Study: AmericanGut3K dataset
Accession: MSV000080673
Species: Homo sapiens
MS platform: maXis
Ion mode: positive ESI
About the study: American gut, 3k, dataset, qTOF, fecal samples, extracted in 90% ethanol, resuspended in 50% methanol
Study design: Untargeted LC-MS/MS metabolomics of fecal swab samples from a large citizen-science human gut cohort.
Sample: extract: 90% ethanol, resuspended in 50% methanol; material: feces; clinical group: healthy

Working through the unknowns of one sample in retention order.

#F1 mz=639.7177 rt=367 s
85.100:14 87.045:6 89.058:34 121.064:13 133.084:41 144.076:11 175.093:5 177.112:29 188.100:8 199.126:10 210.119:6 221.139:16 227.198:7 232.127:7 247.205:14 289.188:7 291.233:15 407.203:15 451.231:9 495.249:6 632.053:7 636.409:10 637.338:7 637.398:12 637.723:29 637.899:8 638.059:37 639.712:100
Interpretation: Low-mass fragments fit 144.076 C5H10N3O2+, 87.045 C4H7O2+, 85.100 C6H13+. Formula: undetermined. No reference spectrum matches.

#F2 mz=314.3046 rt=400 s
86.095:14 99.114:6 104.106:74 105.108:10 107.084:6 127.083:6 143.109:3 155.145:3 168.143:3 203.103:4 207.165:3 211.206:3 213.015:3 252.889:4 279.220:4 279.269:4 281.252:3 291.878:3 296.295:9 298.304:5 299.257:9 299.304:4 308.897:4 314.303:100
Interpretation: C19H40NO2+; most likely C19H39NO2 as [M+H]+. No structure assigned.
Annotated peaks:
- m/z 86.095 C5H12N+
- m/z 104.106 C5H14NO+
- m/z 211.206 C14H27O+
- m/z 279.269 C19H35O+
- m/z 296.295 C19H38NO+
- m/z 314.303 C19H40NO2+ precursor
Structure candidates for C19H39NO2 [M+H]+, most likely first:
- N-[(2R)-1-hydroxy-3-methylbutan-2-yl]tetradecanamide, CCCCCCCCCCCCCC(=O)NC(CO)C(C)C, p=11%
- something else, p=89%

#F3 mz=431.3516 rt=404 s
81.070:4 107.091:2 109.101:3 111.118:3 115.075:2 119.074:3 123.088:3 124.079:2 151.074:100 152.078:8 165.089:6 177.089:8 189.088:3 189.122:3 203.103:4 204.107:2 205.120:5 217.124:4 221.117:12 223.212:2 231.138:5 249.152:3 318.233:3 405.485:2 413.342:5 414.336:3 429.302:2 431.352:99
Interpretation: Composition C28H47O3+; not identified further. A better scan would help confirm this.
Annotated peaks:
- m/z 151.074 C9H11O2+
- m/z 221.117 C13H17O3+
- m/z 231.138 C15H19O2+
- m/z 413.342 C28H45O2+
- m/z 431.352 C28H47O3+ precursor

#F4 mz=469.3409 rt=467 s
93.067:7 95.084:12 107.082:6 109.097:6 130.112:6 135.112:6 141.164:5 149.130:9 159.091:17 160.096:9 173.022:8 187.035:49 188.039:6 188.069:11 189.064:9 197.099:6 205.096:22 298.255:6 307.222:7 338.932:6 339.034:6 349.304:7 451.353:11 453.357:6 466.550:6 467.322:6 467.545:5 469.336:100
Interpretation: Low-mass fragments fit 159.091 C10H11N2+, 141.164 C10H21+, 135.112 C5H15N2O2+. Formula: undetermined. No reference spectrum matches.

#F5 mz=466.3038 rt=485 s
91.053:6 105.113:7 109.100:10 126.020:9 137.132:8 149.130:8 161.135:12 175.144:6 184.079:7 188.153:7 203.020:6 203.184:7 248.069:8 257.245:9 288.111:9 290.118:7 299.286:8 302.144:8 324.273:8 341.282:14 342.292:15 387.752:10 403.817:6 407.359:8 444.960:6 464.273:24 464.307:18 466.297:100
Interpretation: Low-mass fragments fit 137.132 C10H17+, 105.113 C3H13N4+, 91.053 C7H7+. Formula: undetermined. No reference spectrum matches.

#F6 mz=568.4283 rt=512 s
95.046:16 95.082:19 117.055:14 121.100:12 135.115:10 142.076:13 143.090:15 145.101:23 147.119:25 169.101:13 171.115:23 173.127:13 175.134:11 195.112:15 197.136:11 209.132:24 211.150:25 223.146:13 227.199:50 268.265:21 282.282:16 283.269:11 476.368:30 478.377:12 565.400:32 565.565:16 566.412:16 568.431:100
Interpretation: Low-mass fragments fit 169.101 C13H13+, 145.101 C11H13+, 121.100 C9H13+, 117.055 C5H9O3+. Formula: undetermined. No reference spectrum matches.

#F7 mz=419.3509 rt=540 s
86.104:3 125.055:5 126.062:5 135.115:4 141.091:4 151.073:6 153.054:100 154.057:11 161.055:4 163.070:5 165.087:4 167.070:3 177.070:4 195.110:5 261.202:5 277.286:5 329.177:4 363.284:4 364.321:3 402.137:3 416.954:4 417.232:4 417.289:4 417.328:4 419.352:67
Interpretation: C27H47O3+; most likely C27H46O3 as [M+H]+. No structure assigned. A better scan would help confirm this.
Annotated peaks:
- m/z 141.091 C8H13O2+
- m/z 153.054 C8H9O3+
- m/z 419.352 C27H47O3+ precursor

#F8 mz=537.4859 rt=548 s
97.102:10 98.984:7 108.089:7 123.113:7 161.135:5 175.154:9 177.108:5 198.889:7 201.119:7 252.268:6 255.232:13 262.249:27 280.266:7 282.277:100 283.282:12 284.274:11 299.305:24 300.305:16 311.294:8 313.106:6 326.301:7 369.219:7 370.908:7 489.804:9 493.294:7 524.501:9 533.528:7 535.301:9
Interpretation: Low-mass fragments fit 97.102 C7H13+. Formula: undetermined. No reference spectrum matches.

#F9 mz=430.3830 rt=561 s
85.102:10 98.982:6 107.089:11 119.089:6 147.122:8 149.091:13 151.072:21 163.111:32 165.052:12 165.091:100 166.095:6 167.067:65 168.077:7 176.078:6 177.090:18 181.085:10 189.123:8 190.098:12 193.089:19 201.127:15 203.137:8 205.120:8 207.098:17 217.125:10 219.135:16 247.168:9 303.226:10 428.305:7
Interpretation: Low-mass fragments fit 149.091 C5H13N2O3+, 85.102 C6H13+. Formula: undetermined. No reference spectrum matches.

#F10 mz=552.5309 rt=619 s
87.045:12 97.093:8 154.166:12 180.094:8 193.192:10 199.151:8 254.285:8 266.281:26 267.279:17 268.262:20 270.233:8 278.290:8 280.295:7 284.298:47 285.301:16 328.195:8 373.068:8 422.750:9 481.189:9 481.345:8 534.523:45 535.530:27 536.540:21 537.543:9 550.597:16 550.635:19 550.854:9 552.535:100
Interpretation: Best ion formula, uncertain: C35H70NO3+. A better scan would help confirm this.
